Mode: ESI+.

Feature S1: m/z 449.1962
107.049 (15) (C7H7O+), 133.065 (100) (C9H9O+), 134.067 (10), 145.065 (36) (C10H9O+), 171.080 (16) (C12H11O+), 239.107 (21) (C16H15O2+), 240.114 (9), 265.120 (14), 275.104 (10), 413.175 (11) (C27H25O4+ (loss of 2 H2O)).
Ion C27H29O6+, likely [M+H]+ of C27H28O6; structure open. Estimated probability 0.87. It comes off at 4.4 min.

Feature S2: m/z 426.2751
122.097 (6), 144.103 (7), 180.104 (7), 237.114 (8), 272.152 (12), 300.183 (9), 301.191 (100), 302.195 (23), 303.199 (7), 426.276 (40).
By mass alone: 144.103 C7H14NO2+, 122.097 C8H12N+. No confident formula. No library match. It comes off at 4.4 min.

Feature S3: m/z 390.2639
101.058 (3), 146.090 (2), 201.132 (2), 272.202 (35) (C18H26NO+), 273.096 (3), 273.203 (9), 290.211 (26) (C18H28NO2+), 291.226 (3), 317.167 (2), 390.263 (100) (C23H36NO4+ precursor).
Ion C23H36NO4+, likely [M+H]+ of C23H35NO4; structure open. A better scan would help confirm this. Estimated probability 0.73. It comes off at 4.5 min.

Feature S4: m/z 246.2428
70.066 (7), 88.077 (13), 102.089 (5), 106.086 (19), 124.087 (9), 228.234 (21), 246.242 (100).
The ion is C14H32NO2+. Estimated probability 1.00. It comes off at 4.5 min.

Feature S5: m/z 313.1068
121.064 (7), 153.026 (6), 169.100 (6) (C13H13+), 171.116 (7), 175.031 (6), 179.087 (10) (C14H11+), 181.085 (8), 225.095 (8), 253.085 (100) (C16H13O3+ (loss of C2H4O2)), 254.091 (13).
Tentative composition C18H17O5+. Estimated probability 0.88. It comes off at 4.6 min.

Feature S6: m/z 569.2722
123.040 (15), 137.058 (21), 181.081 (9), 195.106 (8), 209.079 (11), 223.097 (8) (C12H15O4+), 253.106 (8), 567.262 (10), 567.299 (9), 569.274 (100) (C30H42NaO9+ precursor).
Tentative composition C30H42NaO9+. Estimated probability 0.55. It comes off at 5.8 min.

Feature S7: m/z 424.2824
84.081 (4) (C5H10N+), 155.012 (8), 237.108 (5), 252.269 (100) (C17H34N+), 253.272 (22), 270.278 (27) (C17H36NO+), 271.281 (5), 350.246 (10) (C17H37NO4P+ (loss of C3H6O2)), 406.267 (6), 424.279 (11) (C20H43NO6P+ precursor).
Ion C20H43NO6P+, likely [M+H]+ of C20H42NO6P; structure open. Class: Glycerophospholipids. Estimated probability 0.87. It comes off at 6.2 min.

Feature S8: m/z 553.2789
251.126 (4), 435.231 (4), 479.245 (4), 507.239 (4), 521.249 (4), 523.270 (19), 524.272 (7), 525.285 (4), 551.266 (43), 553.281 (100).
Tentative composition C30H42NaO8+. A better scan would help confirm this. It comes off at 6.8 min.

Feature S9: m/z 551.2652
123.044 (5), 197.078 (4), 221.116 (3), 271.115 (3), 295.149 (3) (C23H19+), 479.282 (8) (C31H35N4O+ (loss of C2O3)), 522.228 (23), 523.235 (8) (C31H31N4O4+ (loss of C2H4)), 524.232 (3), 551.264 (100) (C33H35N4O4+ precursor).
Tentative composition C33H35N4O4+. Class: Tetrapyrroles and derivatives. A better scan would help confirm this. Estimated probability 0.72. It comes off at 6.9 min.
Structure candidates for C33H34N4O4 [M+H]+, most likely first: CCCC1=C(C)c2cc3nc(cc4[nH]c(cc5[nH]c6c(c1n2)C(=O)OC(=O)c6c5C)C(CC)C4C)C(C(C)=O)=C3C 12% | CCC1=C(C)C2=NC1=CC1=NC3=C(C(=O)OC(=O)C3=C1C)C1=NC(=CC3=NC(=C2)C(CC)=C3C)C(C)C1CCCO (in silico) 3% | something else 85%

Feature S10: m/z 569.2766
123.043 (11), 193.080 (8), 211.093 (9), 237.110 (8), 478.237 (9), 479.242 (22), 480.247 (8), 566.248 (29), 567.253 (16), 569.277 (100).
Tentative composition C33H37N4O5+. A better scan would help confirm this. Estimated probability 0.69. It comes off at 7.0 min.

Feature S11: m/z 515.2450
123.042 (100), 123.079 (38) (C6H12NaO+), 181.084 (39), 193.085 (46), 197.078 (46), 221.114 (49) (C11H18NaO3+), 237.109 (40), 239.093 (45) (C12H15O5+), 255.116 (43), 267.122 (37).
Tentative composition C23H40NaO11+. A better scan would help confirm this. Estimated probability 0.71. It comes off at 7.1 min.

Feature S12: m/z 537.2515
123.041 (8), 123.082 (4), 237.114 (4), 283.264 (6), 340.321 (8), 464.220 (22) (C31H30NO3+ (loss of CH3N3O)), 465.231 (8) (C29H29N4O2+ (loss of C3H4O2)), 509.256 (9) (C31H33N4O3+ (loss of CO)), 510.257 (4), 537.249 (100).
Tentative composition C32H33N4O4+. A better scan would help confirm this. Estimated probability 0.72. It comes off at 7.4 min.
Structure candidates for C32H32N4O4 [M+H]+, most likely first: C=Cc1c(C)c2cc3nc(cc4[nH]c(cc5nc(cc1[nH]2)C(C)=C5CC)c(C)c4C(=O)O)C(CCC(=O)O)=C3C 7% | CCC1=C(C)C2=CC3=NC(=CC4=NC(=CC5=NC(=CC1=N2)C(C)=C5)C(C)=C4CCC(=O)O)C(CCC(=O)O)=C3C 4% | something else 89%

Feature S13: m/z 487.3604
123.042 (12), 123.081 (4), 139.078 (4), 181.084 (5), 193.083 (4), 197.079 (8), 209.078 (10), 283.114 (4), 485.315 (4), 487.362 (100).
Tentative formulas, best first: C25H52NaO7+, score 0.16. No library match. It comes off at 7.5 min.

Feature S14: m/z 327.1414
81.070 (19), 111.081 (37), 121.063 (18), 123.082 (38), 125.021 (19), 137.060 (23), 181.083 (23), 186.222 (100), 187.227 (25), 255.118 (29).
Tentative composition C14H24NaO7+. This spectrum alone may not be enough to confirm it. It comes off at 7.5 min.

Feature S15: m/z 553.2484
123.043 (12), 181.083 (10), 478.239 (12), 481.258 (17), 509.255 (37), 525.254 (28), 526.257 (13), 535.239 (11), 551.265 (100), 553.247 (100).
Tentative composition C32H33N4O5+. A better scan would help confirm this. It comes off at 7.5 min.

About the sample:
Sample origin: Ceratotherium simum simum
Acquired on: maXis
Preparation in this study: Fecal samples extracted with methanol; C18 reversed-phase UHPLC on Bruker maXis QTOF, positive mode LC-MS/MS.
Material: feces
Method: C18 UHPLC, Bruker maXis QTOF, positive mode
Extract: methanol
Dataset: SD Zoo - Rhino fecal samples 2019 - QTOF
Tags: rhino, transition, fecal metabolome
